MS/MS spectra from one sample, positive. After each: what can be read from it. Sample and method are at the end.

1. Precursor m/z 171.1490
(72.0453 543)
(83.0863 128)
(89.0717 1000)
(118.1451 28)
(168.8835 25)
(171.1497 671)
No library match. No formula scored well. Fragments with one fitting formula: 89.0717 C3H9N2O+, 83.0863 C6H11+, 72.0453 C3H6NO+. RT = 1503 s

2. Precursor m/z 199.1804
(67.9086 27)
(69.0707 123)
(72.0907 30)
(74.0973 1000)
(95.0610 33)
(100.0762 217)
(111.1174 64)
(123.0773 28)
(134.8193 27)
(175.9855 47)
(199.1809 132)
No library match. No formula scored well. Fragments with one fitting formula: 111.1174 C8H15+, 74.0973 C4H12N+, 69.0707 C5H9+. RT = 1507 s

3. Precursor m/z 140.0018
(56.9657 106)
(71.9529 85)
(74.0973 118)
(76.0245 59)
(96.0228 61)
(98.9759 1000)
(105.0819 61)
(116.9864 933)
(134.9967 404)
Reads as inorganic or metal-containing ion. RT = 1509 s

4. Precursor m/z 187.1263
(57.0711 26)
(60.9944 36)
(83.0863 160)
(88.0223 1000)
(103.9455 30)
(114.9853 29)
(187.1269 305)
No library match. No formula scored well. Fragments with one fitting formula: 83.0863 C6H11+. RT = 1518 s

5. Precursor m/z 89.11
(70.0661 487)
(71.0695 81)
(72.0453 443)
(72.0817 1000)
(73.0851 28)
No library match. No formula scored well. Fragments with one fitting formula: 72.0817 C4H10N+. RT = 1519 s

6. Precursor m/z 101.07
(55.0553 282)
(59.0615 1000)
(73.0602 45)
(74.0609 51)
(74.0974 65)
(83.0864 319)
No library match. No formula scored well. Fragments with one fitting formula: 74.0609 C3H8NO+, 59.0615 C2H7N2+, 55.0553 C4H7+. RT = 1529 s

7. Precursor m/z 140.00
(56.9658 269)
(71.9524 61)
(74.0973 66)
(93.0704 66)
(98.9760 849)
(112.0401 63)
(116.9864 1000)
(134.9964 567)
Reads as inorganic or metal-containing ion. RT = 1530 s

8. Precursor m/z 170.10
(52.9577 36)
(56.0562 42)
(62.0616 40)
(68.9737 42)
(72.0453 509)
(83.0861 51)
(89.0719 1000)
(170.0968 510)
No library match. No formula scored well. Fragments with one fitting formula: 83.0861 C6H11+. RT = 1538 s

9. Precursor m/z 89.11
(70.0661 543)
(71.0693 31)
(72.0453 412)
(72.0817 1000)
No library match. No formula scored well. Fragments with one fitting formula: 72.0817 C4H10N+. RT = 1540 s

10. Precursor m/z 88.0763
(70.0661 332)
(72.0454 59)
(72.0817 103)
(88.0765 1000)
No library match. No formula scored well. Fragments with one fitting formula: 72.0817 C4H10N+, 72.0454 C3H6NO+, 70.0661 C4H8N+. Often a marker: 70.0661 (proline immonium); isomers are possible. RT = 1541 s

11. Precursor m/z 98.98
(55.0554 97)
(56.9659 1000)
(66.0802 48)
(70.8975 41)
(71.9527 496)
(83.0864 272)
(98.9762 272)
Reads as inorganic or metal-containing ion. RT = 1541 s

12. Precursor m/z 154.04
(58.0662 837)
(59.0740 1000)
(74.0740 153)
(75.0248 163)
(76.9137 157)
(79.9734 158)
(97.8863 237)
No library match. No formula scored well. RT = 1545 s

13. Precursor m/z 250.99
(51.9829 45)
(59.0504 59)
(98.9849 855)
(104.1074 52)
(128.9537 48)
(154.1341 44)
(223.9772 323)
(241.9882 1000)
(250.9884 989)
Reads as inorganic or metal-containing ion. RT = 1546 s

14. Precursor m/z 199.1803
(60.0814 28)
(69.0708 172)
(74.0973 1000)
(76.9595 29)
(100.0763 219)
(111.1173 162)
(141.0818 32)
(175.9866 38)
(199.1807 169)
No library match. No formula scored well. Fragments with one fitting formula: 111.1173 C8H15+, 74.0973 C4H12N+, 69.0708 C5H9+. RT = 1550 s

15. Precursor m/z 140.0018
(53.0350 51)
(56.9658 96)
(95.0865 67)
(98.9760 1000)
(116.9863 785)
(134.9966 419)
Reads as inorganic or metal-containing ion. RT = 1551 s

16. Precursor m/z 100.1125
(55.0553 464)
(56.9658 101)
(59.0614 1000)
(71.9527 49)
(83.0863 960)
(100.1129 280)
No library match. No formula scored well. Fragments with one fitting formula: 83.0863 C6H11+, 55.0553 C4H7+. RT = 1560 s

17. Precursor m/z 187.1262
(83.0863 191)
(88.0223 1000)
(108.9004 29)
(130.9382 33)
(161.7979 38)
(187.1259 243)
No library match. No formula scored well. Fragments with one fitting formula: 83.0863 C6H11+. RT = 1560 s

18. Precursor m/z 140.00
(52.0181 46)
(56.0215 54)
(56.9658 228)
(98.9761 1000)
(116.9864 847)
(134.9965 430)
Reads as inorganic or metal-containing ion. RT = 1562 s

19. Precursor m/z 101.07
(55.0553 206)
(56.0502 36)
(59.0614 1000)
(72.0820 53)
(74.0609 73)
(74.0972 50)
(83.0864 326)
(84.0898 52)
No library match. No formula scored well. Fragments with one fitting formula: 74.0609 C3H8NO+, 59.0614 C2H7N2+, 55.0553 C4H7+. RT = 1566 s

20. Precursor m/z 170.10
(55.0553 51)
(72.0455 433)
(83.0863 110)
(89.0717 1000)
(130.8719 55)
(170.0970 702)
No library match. No formula scored well. Fragments with one fitting formula: 83.0863 C6H11+, 55.0553 C4H7+. RT = 1570 s

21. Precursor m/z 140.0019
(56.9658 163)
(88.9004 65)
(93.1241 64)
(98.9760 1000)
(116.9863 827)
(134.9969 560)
Reads as inorganic or metal-containing ion. RT = 1572 s

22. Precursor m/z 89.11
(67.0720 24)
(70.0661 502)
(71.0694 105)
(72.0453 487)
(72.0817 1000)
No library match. No formula scored well. Fragments with one fitting formula: 72.0817 C4H10N+. RT = 1572 s

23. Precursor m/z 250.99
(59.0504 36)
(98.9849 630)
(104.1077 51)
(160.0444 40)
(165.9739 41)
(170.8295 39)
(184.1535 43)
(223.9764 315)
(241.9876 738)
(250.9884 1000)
Reads as inorganic or metal-containing ion. RT = 1577 s

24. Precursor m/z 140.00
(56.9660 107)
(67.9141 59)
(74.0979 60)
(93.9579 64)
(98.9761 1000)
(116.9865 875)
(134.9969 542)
Reads as inorganic or metal-containing ion. RT = 1583 s

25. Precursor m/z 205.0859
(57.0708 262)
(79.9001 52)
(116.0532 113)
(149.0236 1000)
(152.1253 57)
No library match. No formula scored well. Fragments with one fitting formula: 57.0708 C4H9+. RT = 1591 s

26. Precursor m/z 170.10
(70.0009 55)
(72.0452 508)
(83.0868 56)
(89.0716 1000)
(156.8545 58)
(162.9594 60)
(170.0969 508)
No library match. No formula scored well. Fragments with one fitting formula: 89.0716 C3H9N2O+, 83.0868 C6H11+. RT = 1591 s

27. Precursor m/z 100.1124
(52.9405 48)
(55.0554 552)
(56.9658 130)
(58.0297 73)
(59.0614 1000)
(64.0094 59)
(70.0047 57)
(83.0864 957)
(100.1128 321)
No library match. No formula scored well. Fragments with one fitting formula: 83.0864 C6H11+, 55.0554 C4H7+. RT = 1592 s

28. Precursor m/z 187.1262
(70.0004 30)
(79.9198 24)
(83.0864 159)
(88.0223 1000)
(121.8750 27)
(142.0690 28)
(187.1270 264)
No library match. No formula scored well. Fragments with one fitting formula: 83.0864 C6H11+. RT = 1592 s

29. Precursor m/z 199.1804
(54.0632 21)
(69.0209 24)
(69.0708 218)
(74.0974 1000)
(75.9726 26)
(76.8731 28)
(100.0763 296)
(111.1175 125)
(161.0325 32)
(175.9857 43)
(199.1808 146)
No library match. No formula scored well. Fragments with one fitting formula: 111.1175 C8H15+, 74.0974 C4H12N+, 69.0708 C5H9+. RT = 1603 s

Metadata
Source: Geodermatophilaceae_bacterium
MS platform: Q Exactive
Study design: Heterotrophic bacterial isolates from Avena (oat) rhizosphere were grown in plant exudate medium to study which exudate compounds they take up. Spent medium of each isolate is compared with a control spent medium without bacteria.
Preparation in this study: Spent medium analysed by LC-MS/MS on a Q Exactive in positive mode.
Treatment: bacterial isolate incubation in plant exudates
Material: spent medium
Method: Q Exactive, positive mode, LC-MS/MS
Strain: URHA0031
Data set: Avena isolates exudates uptake
